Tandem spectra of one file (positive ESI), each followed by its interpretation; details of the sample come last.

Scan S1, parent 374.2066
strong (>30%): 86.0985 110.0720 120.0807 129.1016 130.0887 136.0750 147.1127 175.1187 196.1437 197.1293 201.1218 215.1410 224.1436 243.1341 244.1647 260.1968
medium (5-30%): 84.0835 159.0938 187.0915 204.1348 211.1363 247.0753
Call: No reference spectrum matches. Ranked ion formulas (unconfirmed): C20H28N3O4+ (81% of fragment height). Small ions: 120.0807 C8H10N+. Often a marker: 120.0807 (phenylalanine immonium); isomers are possible. Retention time: 238 s.

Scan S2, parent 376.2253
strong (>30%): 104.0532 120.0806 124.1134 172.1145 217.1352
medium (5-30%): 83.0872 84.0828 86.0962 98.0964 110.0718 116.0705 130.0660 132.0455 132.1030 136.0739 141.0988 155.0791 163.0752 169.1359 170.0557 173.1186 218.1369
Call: Best ion formula, uncertain: C17H34N3O4S+. Estimated probability 0.51. Retention time: 247 s.
Possible structures for C17H33N3O4S [M+H]+ (probability): Met-Leu-Leu, CSCCC(N)C(=O)NC(CC(C)C)C(=O)NC(CC(C)C)C(=O)O: 0.08; Met-Ile-Leu, CCC(C)C(NC(=O)C(N)CCSC)C(=O)NC(CC(C)C)C(=O)O: 0.06; something else: 0.86
Fragment ions: 86.0962: C5H12N+; 98.0964: C6H12N+; 104.0532: C4H10NS+; 110.0718: C5H8N3+; 116.0705: C5H10NO2+; 120.0806: C8H10N+; 130.0660: C9H8N+; 136.0739: C8H10NO+; 163.0752: C10H11O2+; 170.0557: C6H8N3O3+; 172.1145: C9H18NS+; 217.1352: C10H21N2OS+

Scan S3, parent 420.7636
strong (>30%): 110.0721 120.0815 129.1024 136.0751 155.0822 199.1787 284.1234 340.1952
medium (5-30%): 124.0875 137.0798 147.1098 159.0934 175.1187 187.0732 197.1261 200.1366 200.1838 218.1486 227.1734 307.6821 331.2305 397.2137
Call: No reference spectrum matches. No formula scored well. Retention time: 239 s.

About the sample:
Organism: Mus musculus
Mass spectrometer: maXis
Study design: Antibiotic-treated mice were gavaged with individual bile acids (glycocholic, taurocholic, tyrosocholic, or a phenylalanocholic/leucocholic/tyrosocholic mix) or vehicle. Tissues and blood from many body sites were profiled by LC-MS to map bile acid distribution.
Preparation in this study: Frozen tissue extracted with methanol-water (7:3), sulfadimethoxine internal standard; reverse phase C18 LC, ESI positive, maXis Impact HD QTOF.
Sample: method: C18 reverse phase, ESI positive, maXis Impact HD; background: antibiotic treated (ampicillin, vancomycin, neomycin, metronidazole); extract: methanol-water (7:3); treatment: gavage of phenylalanocholic, leucocholic and tyrosocholic acid mix; health: healthy; material: ileum
Dataset: Antibiotic Mice All Tissue
